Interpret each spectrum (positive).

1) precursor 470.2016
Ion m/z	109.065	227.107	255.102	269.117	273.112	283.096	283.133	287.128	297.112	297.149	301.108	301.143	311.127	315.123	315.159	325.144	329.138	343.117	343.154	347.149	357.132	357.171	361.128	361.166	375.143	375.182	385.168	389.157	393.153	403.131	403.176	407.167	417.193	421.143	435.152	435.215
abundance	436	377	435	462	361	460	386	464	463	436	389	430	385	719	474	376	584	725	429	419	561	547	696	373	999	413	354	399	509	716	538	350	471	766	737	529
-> Likely formula C22H28O10 ([M+NH4]+, ion C22H32NO10+). It comes off at 7.0 min.

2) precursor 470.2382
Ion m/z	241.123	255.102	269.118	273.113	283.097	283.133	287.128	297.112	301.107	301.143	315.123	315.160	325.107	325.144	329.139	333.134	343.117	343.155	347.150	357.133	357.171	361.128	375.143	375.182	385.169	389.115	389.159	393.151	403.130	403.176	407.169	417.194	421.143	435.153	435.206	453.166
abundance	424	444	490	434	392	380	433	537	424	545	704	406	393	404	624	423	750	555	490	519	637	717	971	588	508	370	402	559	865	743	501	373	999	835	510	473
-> The ion is C23H36NO9+. Some main peaks are unassigned, so the spectrum may be mixed. It comes off at 7.2 min.

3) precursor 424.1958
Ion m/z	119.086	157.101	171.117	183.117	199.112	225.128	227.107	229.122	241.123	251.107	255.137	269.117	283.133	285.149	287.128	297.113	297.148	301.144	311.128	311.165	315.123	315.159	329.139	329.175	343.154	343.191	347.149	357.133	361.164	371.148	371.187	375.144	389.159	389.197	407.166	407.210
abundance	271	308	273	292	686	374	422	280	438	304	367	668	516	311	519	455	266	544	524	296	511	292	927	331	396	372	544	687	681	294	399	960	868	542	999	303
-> Likely formula C21H26O8 ([M+NH4]+, ion C21H30NO8+). Confidence 0.97. It comes off at 7.2 min.
Assigned peaks: 119.086 C9H11+ | 157.101 C12H13+ | 171.117 C13H15+ | 183.117 C14H15+ | 199.112 C14H15O+ | 225.128 C16H17O+ | 227.107 C15H15O2+ | 229.122 C15H17O2+ | 241.123 C16H17O2+ | 283.133 C18H19O3+ | 285.149 C18H21O3+ | 287.128 C17H19O4+ | 297.113 C18H17O4+ | 297.148 C19H21O3+ | 301.144 C18H21O4+ | 311.128 C19H19O4+ | 311.165 C20H23O3+ | 315.123 C18H19O5+ | 315.159 C19H23O4+ | 329.139 C19H21O5+ loss of C2H9NO3 | 329.175 C20H25O4+ loss of CH5NO4 | 343.154 C20H23O5+ loss of CH7NO3 | 347.149 C19H23O6+ loss of C2H7NO2 | 357.133 C20H21O6+ loss of CH9NO2 | 361.164 C20H25O6+ loss of CH5NO2 | 375.144 C20H23O7+ loss of CH7NO | 389.159 C21H25O7+ loss of H2O + NH3

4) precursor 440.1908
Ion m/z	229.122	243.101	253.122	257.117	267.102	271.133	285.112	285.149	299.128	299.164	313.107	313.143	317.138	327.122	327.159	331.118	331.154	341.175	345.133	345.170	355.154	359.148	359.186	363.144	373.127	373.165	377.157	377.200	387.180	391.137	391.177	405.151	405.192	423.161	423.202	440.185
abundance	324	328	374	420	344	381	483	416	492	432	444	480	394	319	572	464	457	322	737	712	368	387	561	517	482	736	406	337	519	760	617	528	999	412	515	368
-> Likely formula C21H26O9 ([M+NH4]+, ion C21H30NO9+). It comes off at 7.2 min.

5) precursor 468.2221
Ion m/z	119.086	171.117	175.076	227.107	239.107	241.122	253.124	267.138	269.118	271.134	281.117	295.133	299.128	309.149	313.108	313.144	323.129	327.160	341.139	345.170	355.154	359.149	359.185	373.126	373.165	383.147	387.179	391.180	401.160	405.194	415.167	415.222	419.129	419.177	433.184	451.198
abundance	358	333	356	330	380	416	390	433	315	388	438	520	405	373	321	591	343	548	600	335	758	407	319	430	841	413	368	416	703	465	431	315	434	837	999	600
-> The ion is C23H34NO9+. This scan alone may not settle the call. Confidence 0.98. It comes off at 7.3 min.
Assigned peaks: 119.086 C9H11+ | 171.117 C13H15+ | 175.076 C11H11O2+ | 227.107 C15H15O2+ | 239.107 C16H15O2+ | 241.122 C16H17O2+ | 271.134 C17H19O3+ | 309.149 C20H21O3+ | 323.129 C20H19O4+ | 327.160 C20H23O4+ | 341.139 C20H21O5+ | 345.170 C20H25O5+ | 355.154 C21H23O5+ | 359.149 C20H23O6+ | 359.185 C21H27O5+ | 373.165 C21H25O6+ loss of C2H9NO3 | 401.160 C22H25O7+ loss of CH9NO2 | 415.222 C20H33NO8+• | 451.198 C23H31O9+ loss of NH3

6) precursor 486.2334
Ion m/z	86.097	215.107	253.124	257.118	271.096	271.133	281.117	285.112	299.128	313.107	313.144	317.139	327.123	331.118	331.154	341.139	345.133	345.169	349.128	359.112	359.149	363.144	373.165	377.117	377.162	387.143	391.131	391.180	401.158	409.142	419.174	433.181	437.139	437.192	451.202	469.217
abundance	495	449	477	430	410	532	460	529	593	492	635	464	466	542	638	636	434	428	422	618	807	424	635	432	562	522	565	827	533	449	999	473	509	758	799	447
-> The ion is C23H36NO10+. This ion alone may not settle the call. Some main peaks are unassigned, so the spectrum may be mixed. It comes off at 7.3 min.

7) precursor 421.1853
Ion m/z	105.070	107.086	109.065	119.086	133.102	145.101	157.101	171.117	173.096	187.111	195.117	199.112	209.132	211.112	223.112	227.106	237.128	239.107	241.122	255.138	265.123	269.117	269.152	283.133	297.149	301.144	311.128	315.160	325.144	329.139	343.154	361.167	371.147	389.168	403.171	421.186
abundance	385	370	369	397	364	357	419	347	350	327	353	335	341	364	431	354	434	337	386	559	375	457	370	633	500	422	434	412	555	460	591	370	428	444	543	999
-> Likely formula C22H28O8 ([M+H]+, ion C22H29O8+). Confidence 0.88. It comes off at 7.4 min.
Assigned peaks: 105.070 C8H9+ | 107.086 C8H11+ | 109.065 C7H9O+ | 119.086 C9H11+ | 133.102 C10H13+ | 145.101 C11H13+ | 157.101 C12H13+ | 171.117 C13H15+ | 195.117 C15H15+ | 199.112 C14H15O+ | 209.132 C16H17+ | 211.112 C15H15O+ | 223.112 C16H15O+ | 227.106 C15H15O2+ | 237.128 C17H17O+ | 239.107 C16H15O2+ | 241.122 C16H17O2+ | 255.138 C17H19O2+ | 269.117 C17H17O3+ | 283.133 C18H19O3+ | 297.149 C19H21O3+ | 301.144 C18H21O4+ | 311.128 C19H19O4+ | 315.160 C19H23O4+ | 325.144 C20H21O4+ loss of C2H8O4 | 329.139 C19H21O5+ loss of C3H8O3 | 343.154 C20H23O5+ loss of C2H6O3 | 421.186 precursor

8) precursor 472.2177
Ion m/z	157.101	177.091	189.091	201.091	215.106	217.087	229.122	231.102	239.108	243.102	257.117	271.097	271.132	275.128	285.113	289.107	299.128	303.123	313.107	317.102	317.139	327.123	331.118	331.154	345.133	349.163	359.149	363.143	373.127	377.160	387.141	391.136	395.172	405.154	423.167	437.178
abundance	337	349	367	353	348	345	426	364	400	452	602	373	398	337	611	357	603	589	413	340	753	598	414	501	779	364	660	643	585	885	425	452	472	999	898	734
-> Likely formula C22H30O10 ([M+NH4]+, ion C22H34NO10+). Confidence 0.94. It comes off at 7.4 min.
Assigned peaks: 157.101 C12H13+ | 177.091 C11H13O2+ | 189.091 C12H13O2+ | 201.091 C13H13O2+ | 215.106 C14H15O2+ | 217.087 C13H13O3+ | 229.122 C15H17O2+ | 231.102 C14H15O3+ | 239.108 C16H15O2+ | 243.102 C15H15O3+ | 257.117 C16H17O3+ | 275.128 C16H19O4+ | 327.123 C19H19O5+ | 331.154 C19H23O5+ | 345.133 C19H21O6+ | 359.149 C20H23O6+ | 363.143 C19H23O7+ | 377.160 C20H25O7+ loss of C2H9NO3 | 395.172 C20H27O8+ loss of C2H7NO2 | 423.167 C21H27O9+ loss of CH7NO

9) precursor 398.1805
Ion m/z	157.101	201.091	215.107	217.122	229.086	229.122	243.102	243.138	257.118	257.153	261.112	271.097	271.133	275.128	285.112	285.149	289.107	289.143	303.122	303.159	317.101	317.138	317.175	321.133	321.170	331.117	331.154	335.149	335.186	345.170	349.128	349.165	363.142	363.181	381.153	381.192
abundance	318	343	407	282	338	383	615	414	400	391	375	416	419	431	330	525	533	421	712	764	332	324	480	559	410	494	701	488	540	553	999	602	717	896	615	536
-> Likely formula C19H24O8 ([M+NH4]+, ion C19H28NO8+). It comes off at 7.4 min.

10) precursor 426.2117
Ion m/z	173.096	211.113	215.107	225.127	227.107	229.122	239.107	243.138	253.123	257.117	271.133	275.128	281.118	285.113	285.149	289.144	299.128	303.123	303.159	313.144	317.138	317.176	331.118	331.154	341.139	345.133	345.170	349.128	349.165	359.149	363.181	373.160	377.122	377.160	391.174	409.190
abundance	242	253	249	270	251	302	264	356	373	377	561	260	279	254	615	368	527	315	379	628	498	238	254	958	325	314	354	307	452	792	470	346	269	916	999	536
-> Likely formula C21H28O8 ([M+NH4]+, ion C21H32NO8+). Confidence 0.97. It comes off at 7.5 min.
Assigned peaks: 211.113 C15H15O+ | 215.107 C14H15O2+ | 227.107 C15H15O2+ | 229.122 C15H17O2+ | 243.138 C16H19O2+ | 275.128 C16H19O4+ | 281.118 C18H17O3+ | 285.149 C18H21O3+ | 289.144 C17H21O4+ | 299.128 C18H19O4+ | 303.159 C18H23O4+ | 313.144 C19H21O4+ | 317.138 C18H21O5+ | 317.176 C19H25O4+ | 331.118 C18H19O6+ loss of C3H13NO2 | 331.154 C19H23O5+ loss of C2H9NO3 | 341.139 C20H21O5+ loss of CH11NO3 | 345.133 C19H21O6+ loss of C2H11NO2 | 345.170 C20H25O5+ loss of CH7NO3 | 349.165 C19H25O6+ loss of C2H7NO2 | 359.149 C20H23O6+ loss of CH9NO2 | 363.181 C20H27O6+ loss of CH5NO2 | 377.160 C20H25O7+ loss of CH7NO

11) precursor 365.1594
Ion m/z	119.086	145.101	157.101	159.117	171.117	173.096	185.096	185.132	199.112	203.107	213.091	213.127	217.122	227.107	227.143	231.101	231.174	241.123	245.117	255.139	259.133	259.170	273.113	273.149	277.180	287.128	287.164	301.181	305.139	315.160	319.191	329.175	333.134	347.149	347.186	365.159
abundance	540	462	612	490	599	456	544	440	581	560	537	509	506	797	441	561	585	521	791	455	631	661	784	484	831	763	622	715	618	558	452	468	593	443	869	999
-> Likely formula C19H24O7 ([M+H]+, ion C19H25O7+). Confidence 0.84. It comes off at 7.6 min.
Assigned peaks: 119.086 C9H11+ | 145.101 C11H13+ | 157.101 C12H13+ | 159.117 C12H15+ | 171.117 C13H15+ | 185.096 C13H13O+ | 185.132 C14H17+ | 199.112 C14H15O+ | 203.107 C13H15O2+ | 213.091 C14H13O2+ | 213.127 C15H17O+ | 217.122 C14H17O2+ | 227.107 C15H15O2+ | 227.143 C16H19O+ | 231.101 C14H15O3+ | 231.174 C16H23O+ | 241.123 C16H17O2+ | 245.117 C15H17O3+ | 255.139 C17H19O2+ | 259.133 C16H19O3+ | 259.170 C17H23O2+ | 273.113 C16H17O4+ loss of C3H8O3 | 273.149 C17H21O3+ loss of C2H4O4 | 277.180 C17H25O3+ loss of C2O4 | 287.128 C17H19O4+ loss of C2H6O3 | 287.164 C18H23O3+ loss of CH2O4 | 305.139 C17H21O5+ loss of C2H4O2 | 333.134 C18H21O6+ loss of CH4O | 347.149 C19H23O6+ loss of H2O | 365.159 precursor

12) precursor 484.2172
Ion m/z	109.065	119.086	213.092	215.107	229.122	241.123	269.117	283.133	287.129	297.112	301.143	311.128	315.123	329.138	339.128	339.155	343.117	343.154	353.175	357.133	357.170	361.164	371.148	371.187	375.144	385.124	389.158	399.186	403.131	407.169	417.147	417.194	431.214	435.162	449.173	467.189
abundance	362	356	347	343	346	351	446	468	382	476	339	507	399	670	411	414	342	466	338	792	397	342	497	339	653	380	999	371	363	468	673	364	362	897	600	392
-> Likely formula C23H30O10 ([M+NH4]+, ion C23H34NO10+). It comes off at 7.7 min.

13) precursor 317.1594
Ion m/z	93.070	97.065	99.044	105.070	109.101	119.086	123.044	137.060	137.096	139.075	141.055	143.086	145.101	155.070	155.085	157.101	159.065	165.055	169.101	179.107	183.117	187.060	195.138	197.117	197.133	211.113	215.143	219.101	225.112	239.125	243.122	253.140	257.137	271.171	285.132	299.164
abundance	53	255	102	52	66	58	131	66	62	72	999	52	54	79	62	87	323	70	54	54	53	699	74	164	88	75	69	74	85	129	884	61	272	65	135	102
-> Likely formula C15H24O7 ([M+H]+, ion C15H25O7+). Confidence 0.88. It comes off at 7.7 min.
Assigned peaks: 93.070 C7H9+ | 97.065 C6H9O+ | 99.044 C5H7O2+ | 105.070 C8H9+ | 109.101 C8H13+ | 119.086 C9H11+ | 123.044 C7H7O2+ | 137.060 C8H9O2+ | 137.096 C9H13O+ | 139.075 C8H11O2+ | 141.055 C7H9O3+ | 143.086 C11H11+ | 145.101 C11H13+ | 155.070 C8H11O3+ | 155.085 C12H11+ | 157.101 C12H13+ | 159.065 C7H11O4+ | 165.055 C9H9O3+ | 169.101 C13H13+ | 179.107 C11H15O2+ | 183.117 C14H15+ | 187.060 C8H11O5+ | 195.138 C12H19O2+ | 197.117 C11H17O3+ | 219.101 C13H15O3+ loss of C2H10O4 | 225.112 C12H17O4+ loss of C3H8O3 | 243.122 C12H19O5+ loss of C3H6O2

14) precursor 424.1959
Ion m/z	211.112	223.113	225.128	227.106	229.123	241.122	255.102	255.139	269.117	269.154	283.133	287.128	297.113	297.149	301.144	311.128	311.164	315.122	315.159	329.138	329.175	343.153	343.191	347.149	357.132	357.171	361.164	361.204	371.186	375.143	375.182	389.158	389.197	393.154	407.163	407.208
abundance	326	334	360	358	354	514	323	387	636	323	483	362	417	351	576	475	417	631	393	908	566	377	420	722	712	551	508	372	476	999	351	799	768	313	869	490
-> Likely formula C21H26O8 ([M+NH4]+, ion C21H30NO8+). Confidence 0.96. It comes off at 7.7 min.
Assigned peaks: 211.112 C15H15O+ | 223.113 C16H15O+ | 225.128 C16H17O+ | 227.106 C15H15O2+ | 229.123 C15H17O2+ | 241.122 C16H17O2+ | 255.139 C17H19O2+ | 269.154 C18H21O2+ | 283.133 C18H19O3+ | 287.128 C17H19O4+ | 297.113 C18H17O4+ | 297.149 C19H21O3+ | 301.144 C18H21O4+ | 311.128 C19H19O4+ | 311.164 C20H23O3+ | 315.122 C18H19O5+ | 315.159 C19H23O4+ | 329.138 C19H21O5+ loss of C2H9NO3 | 329.175 C20H25O4+ loss of CH5NO4 | 347.149 C19H23O6+ loss of C2H7NO2

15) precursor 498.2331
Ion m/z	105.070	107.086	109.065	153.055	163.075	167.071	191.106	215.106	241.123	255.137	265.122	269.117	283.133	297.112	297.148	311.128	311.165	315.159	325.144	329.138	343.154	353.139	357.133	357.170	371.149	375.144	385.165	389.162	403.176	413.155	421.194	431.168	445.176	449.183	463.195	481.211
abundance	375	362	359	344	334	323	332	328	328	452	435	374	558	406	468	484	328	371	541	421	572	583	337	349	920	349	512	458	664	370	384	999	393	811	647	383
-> Ion formula probably C24H36NO10+. It comes off at 7.7 min.

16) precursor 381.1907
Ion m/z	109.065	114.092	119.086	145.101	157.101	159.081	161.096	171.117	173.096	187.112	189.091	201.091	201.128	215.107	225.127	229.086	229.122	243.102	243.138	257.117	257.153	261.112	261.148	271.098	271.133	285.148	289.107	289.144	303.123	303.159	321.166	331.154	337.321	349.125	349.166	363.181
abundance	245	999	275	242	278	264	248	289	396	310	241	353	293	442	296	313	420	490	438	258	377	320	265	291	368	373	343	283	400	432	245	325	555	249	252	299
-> Likely formula C20H28O7 ([M+H]+, ion C20H29O7+). Confidence 0.86. It comes off at 7.8 min.
Assigned peaks: 109.065 C7H9O+ | 119.086 C9H11+ | 145.101 C11H13+ | 157.101 C12H13+ | 159.081 C11H11O+ | 161.096 C11H13O+ | 171.117 C13H15+ | 187.112 C13H15O+ | 189.091 C12H13O2+ | 201.091 C13H13O2+ | 201.128 C14H17O+ | 215.107 C14H15O2+ | 229.122 C15H17O2+ | 243.138 C16H19O2+ | 261.112 C15H17O4+ | 271.133 C17H19O3+ | 285.148 C18H21O3+ loss of C2H8O4 | 289.144 C17H21O4+ loss of C3H8O3 | 303.123 C17H19O5+ loss of C3H10O2 | 303.159 C18H23O4+ loss of C2H6O3 | 331.154 C19H23O5+ loss of CH6O2 | 349.166 C19H25O6+ loss of CH4O | 363.181 C20H27O6+ loss of H2O

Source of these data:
Source given for the study: environmental samples
Acquired on: Q Exactive
Preparation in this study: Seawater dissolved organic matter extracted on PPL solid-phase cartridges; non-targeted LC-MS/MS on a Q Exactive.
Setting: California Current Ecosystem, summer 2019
Extract: PPL solid-phase extraction
Material: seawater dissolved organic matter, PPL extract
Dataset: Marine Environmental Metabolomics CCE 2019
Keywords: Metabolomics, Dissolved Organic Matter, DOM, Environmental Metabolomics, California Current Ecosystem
